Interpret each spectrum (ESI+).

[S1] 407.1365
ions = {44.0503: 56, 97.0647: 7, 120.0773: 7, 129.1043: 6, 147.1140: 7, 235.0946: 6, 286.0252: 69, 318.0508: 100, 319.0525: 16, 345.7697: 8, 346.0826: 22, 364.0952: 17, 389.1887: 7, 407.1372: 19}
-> [M+H]+ of C20H23ClN2O5; best candidate, uncertain: Amlodipine metabolite M9, CCOC(=O)c1c(COCCN)nc(C)c(C(=O)OC)c1-c1ccccc1Cl.
Ranked candidates for C20H23ClN2O5 [M+H]+: Amlodipine metabolite M9, CCOC(=O)c1c(COCCN)nc(C)c(C(=O)OC)c1-c1ccccc1Cl: 0.60 | CCOC(=O)c1c(C)nc(COCCN)c(C(=O)OC)c1-c1ccccc1Cl: 0.05 | not listed: 0.35
Peak assignments: m/z 44.0503 C2H6N+ | m/z 97.0647 C6H9O+ | m/z 318.0508 C16H13ClNO4+ (C4H11NO lost) | m/z 346.0826 C18H17ClNO4+ (C2H7NO lost) | m/z 364.0952 C18H19ClNO5+ (C2H5N lost) | m/z 407.1372 C20H24ClN2O5+ precursor

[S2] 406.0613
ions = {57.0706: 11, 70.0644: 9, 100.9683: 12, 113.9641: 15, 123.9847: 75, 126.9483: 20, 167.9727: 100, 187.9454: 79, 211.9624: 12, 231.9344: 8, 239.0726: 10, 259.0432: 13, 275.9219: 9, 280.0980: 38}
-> Reads as inorganic or metal-containing ion. A better scan would help confirm this.

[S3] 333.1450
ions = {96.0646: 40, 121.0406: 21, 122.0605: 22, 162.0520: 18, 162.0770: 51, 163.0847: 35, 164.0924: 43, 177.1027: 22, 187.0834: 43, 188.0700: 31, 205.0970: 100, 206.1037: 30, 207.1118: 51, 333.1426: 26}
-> Fragments with one fitting formula: 164.0924 C7H10N5+, 162.0770 C7H8N5+.

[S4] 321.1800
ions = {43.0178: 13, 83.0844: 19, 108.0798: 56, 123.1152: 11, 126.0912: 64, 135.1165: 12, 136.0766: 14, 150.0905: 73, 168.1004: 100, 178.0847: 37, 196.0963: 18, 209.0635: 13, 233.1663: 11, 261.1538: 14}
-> Ion C17H25N2O4+, likely [M+H]+ of C17H24N2O4; structure open. A better scan would help confirm this.
Peak assignments: m/z 43.0178 C2H3O+ | m/z 83.0844 C6H11+ | m/z 108.0798 C7H10N+ | m/z 126.0912 C7H12NO+ | m/z 135.1165 C10H15+ | m/z 150.0905 C9H12NO+ | m/z 196.0963 C10H14NO3+

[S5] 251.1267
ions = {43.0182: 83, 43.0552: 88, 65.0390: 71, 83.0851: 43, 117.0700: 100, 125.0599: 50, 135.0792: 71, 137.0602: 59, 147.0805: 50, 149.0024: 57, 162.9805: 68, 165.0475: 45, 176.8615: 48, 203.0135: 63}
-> Fragments with one fitting formula: 125.0599 C7H9O2+, 117.0700 C9H9+, 83.0851 C6H11+, 65.0390 C5H5+, 43.0182 C2H3O+.

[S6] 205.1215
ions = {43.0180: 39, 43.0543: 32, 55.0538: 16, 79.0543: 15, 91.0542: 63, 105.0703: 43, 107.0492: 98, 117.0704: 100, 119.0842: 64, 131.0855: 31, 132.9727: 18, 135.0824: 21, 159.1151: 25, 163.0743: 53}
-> Likely 2-Hydroxyibuprofen, CC(C(=O)O)c1ccc(CC(C)(C)O)cc1 (C13H18O3, [M+H-H2O]+).
Ranked candidates for C13H18O3 [M+H-H2O]+: 2-Hydroxyibuprofen, CC(C(=O)O)c1ccc(CC(C)(C)O)cc1: 0.89 | not listed: 0.11
Peak assignments: m/z 43.0180 C2H3O+ | m/z 43.0543 C3H7+ | m/z 55.0538 C4H7+ | m/z 79.0543 C6H7+ | m/z 91.0542 C7H7+ benzyl/tropylium | m/z 105.0703 C8H9+ | m/z 107.0492 C7H7O+ (C6H10O lost) | m/z 117.0704 C9H9+ (C4H8O2 lost) | m/z 131.0855 C10H11+ (C3H6O2 lost) | m/z 163.0743 C10H11O2+ (C3H6 lost)

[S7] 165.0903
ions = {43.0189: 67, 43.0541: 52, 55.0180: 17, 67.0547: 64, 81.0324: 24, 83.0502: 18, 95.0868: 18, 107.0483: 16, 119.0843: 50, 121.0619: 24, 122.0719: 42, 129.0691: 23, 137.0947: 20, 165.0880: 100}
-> The ion is C10H13O2+.
Peak assignments: m/z 43.0541 C3H7+ | m/z 55.0180 C3H3O+ | m/z 67.0547 C5H7+ (C5H6O2 lost) | m/z 81.0324 C5H5O+ (C5H8O lost) | m/z 107.0483 C7H7O+ (C3H6O lost) | m/z 119.0843 C9H11+ (CH2O2 lost) | m/z 122.0719 C8H10O+• | m/z 129.0691 C10H9+ (2 H2O lost)

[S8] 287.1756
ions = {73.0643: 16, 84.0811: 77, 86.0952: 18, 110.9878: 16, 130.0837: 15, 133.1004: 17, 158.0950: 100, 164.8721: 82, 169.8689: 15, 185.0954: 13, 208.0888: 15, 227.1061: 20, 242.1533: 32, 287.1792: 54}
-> Neutral losses: CH3NO to 242.1533. Fragments with one fitting formula: 133.1004 C10H13+, 84.0811 C5H10N+.

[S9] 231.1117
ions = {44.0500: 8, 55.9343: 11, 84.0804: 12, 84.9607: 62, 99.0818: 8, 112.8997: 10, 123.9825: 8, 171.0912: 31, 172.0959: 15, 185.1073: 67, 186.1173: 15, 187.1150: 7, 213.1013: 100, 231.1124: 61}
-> Ion formula probably C13H15N2O2+.
Peak assignments: m/z 44.0500 C2H6N+ | m/z 84.0804 C5H10N+ | m/z 171.0912 C11H11N2+ (C2H4O2 lost) | m/z 185.1073 C12H13N2+ (CH2O2 lost) | m/z 213.1013 C13H13N2O+ (H2O lost) | m/z 231.1124 C13H15N2O2+ precursor

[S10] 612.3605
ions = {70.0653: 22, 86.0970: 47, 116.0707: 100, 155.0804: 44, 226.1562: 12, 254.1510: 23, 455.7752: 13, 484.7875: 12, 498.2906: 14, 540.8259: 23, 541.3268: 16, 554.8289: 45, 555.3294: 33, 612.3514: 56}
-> Fragments with one fitting formula: 116.0707 C5H10NO2+, 70.0653 C4H8N+.

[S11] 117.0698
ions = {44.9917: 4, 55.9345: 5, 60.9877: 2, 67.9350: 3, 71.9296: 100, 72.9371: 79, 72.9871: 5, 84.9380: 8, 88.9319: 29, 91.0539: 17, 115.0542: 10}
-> The ion is C9H9+. May be an in-source fragment. Much of the strong signal is not assigned to this ion.

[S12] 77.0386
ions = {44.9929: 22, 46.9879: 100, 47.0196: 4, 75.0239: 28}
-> Ion formula probably C6H5+. May be an in-source fragment. Much of the strong signal is not assigned to this ion.

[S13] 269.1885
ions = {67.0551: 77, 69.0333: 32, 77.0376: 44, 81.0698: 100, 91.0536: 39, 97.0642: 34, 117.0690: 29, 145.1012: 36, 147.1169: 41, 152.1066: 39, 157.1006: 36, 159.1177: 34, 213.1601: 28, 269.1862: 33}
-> Fragments with one fitting formula: 157.1006 C12H13+, 147.1169 C11H15+, 145.1012 C11H13+, 117.0690 C9H9+, 91.0536 C7H7+, 81.0698 C6H9+, 69.0333 C4H5O+.

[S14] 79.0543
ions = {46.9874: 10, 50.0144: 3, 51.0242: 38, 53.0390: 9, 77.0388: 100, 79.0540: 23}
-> Ion formula probably C6H7+.

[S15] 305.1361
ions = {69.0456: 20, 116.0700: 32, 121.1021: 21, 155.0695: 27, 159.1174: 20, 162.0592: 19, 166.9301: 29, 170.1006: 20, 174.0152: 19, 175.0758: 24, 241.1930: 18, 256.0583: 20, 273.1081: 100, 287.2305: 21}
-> Fragments with one fitting formula: 116.0700 C5H10NO2+.

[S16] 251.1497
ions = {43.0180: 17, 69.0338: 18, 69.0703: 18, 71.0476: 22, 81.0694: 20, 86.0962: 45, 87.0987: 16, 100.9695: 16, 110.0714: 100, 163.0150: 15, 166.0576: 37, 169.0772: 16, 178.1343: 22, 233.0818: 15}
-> Ion C12H19N4O2+, likely [M+H]+ of C12H18N4O2; structure open.
Peak assignments: m/z 43.0180 C2H3O+ | m/z 69.0338 C4H5O+ | m/z 69.0703 C5H9+ | m/z 81.0694 C6H9+ | m/z 86.0962 C5H12N+ | m/z 110.0714 C5H8N3+ | m/z 178.1343 C10H16N3+ (C2H3NO2 lost)

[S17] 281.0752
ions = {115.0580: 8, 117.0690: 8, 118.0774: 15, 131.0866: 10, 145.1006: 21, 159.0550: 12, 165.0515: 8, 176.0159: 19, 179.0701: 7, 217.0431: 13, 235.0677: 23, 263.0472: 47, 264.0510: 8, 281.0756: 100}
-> No confident match or formula.

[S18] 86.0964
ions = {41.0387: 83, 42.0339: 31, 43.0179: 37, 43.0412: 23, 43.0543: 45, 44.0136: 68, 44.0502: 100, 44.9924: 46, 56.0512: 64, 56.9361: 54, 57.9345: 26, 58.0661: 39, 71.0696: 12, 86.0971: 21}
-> The ion is C5H12N+. A better scan would help confirm this.

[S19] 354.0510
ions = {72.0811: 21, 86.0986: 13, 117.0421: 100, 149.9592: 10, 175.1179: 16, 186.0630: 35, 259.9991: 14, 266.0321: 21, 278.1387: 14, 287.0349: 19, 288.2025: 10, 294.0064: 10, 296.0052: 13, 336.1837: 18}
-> [M+Na]+ of C15H13N3O4S; best candidate, uncertain: Piroxicam, CN1C(C(=O)Nc2ccccn2)=C(O)c2ccccc2S1(=O)=O.
Ranked candidates for C15H13N3O4S [M+Na]+: Piroxicam, CN1C(C(=O)Nc2ccccn2)=C(O)c2ccccc2S1(=O)=O: 0.67 | not listed: 0.33
Peak assignments: m/z 117.0421 C5H6N2Na+ | m/z 186.0630 C8H9N3NaO+ | m/z 259.9991 C10H7NNaO4S+ (C5H6N2 lost) | m/z 287.0349 C13H12NaO4S+ (C2HN3 lost) | m/z 294.0064 C13H7N2NaO3S+•

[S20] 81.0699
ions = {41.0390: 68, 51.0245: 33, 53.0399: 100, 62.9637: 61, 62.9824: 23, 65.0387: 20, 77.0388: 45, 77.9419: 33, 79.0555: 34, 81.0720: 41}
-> Possibly a dimer of the ion at 41.0390. Fragments with one fitting formula: 65.0387 C5H5+, 41.0390 C3H5+.

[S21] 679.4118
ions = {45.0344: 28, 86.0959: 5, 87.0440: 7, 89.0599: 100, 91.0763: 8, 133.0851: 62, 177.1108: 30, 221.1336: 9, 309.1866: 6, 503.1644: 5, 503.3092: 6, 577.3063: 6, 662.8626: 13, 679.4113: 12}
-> [M+H]+ of C30H62O16; a weak lead is HO-PEG15-OH, OCCOCCOCCOCCOCCOCCOCCOCCOCCOCCOCCOCCOCCOCCOCCO or something close to it.
Ranked candidates for C30H62O16 [M+H]+: HO-PEG15-OH, OCCOCCOCCOCCOCCOCCOCCOCCOCCOCCOCCOCCOCCOCCOCCO: 0.43 | not listed: 0.57
Peak assignments: m/z 45.0344 C2H5O+ | m/z 87.0440 C4H7O2+ | m/z 89.0599 C4H9O2+ | m/z 133.0851 C6H13O3+ | m/z 177.1108 C8H17O4+ | m/z 577.3063 C24H49O15+ | m/z 679.4113 C30H63O16+ precursor

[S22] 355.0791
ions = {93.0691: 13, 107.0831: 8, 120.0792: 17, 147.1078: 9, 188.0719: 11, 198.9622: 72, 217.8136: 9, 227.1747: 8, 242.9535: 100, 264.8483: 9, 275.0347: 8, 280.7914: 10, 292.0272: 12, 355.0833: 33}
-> Fragments with one fitting formula: 93.0691 C7H9+.

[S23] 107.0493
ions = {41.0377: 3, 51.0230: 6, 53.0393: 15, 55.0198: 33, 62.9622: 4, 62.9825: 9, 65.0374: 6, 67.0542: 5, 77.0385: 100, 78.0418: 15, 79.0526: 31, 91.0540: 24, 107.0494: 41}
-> Neutral losses: CH2O to 77.0385. Fragments with one fitting formula: 91.0540 C7H7+, 77.0385 C6H5+, 67.0542 C5H7+, 51.0230 C4H3+.

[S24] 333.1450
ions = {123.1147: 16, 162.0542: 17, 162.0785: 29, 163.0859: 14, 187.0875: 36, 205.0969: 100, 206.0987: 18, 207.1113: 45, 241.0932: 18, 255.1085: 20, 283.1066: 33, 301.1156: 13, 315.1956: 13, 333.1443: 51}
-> Neutral losses: C6H10O4 to 187.0875.

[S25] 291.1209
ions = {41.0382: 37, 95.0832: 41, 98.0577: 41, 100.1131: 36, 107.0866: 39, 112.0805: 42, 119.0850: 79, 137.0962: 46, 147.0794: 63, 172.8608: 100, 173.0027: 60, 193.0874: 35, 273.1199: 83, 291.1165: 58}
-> Fragments with one fitting formula: 137.0962 C9H13O+, 119.0850 C9H11+, 41.0382 C3H5+.

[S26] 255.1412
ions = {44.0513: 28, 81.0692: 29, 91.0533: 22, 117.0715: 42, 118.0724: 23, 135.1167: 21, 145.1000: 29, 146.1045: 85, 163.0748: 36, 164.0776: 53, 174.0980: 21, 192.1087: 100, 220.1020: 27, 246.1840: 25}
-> Neutral losses: C3H9NO2 to 164.0776. Fragments with one fitting formula: 135.1167 C10H15+, 81.0692 C6H9+.

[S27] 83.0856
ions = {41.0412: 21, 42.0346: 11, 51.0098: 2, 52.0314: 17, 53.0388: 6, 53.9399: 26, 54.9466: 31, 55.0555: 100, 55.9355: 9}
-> Ion formula probably C6H11+. This spectrum alone may not be enough to confirm it.

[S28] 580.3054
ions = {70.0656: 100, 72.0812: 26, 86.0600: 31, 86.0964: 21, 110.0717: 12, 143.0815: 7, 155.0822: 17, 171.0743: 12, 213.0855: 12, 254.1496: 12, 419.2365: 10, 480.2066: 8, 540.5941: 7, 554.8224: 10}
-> Fragments with one fitting formula: 143.0815 C6H11N2O2+, 86.0964 C5H12N+, 86.0600 C4H8NO+, 72.0812 C4H10N+, 70.0656 C4H8N+.

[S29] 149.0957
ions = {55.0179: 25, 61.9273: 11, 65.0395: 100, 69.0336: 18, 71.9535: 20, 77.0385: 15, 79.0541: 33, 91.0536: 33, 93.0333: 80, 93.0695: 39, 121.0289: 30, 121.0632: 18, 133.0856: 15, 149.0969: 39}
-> The ion is C10H13O+.
Peak assignments: m/z 55.0179 C3H3O+ (C7H10 lost) | m/z 69.0336 C4H5O+ (C6H8 lost) | m/z 77.0385 C6H5+ (C4H8O lost) | m/z 79.0541 C6H7+ (C4H6O lost) | m/z 91.0536 C7H7+ (C3H6O lost) | m/z 93.0333 C6H5O+ (C4H8 lost) | m/z 93.0695 C7H9+ (C3H4O lost) | m/z 149.0969 C10H13O+ precursor

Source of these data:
Sample origin: Homo sapiens
Acquired on: 6545 Q-TOF LC/MS
Study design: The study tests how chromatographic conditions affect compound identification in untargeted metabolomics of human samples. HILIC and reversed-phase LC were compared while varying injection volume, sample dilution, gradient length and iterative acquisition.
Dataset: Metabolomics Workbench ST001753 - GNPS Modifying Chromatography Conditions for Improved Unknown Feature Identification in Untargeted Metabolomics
Keywords: GNPS
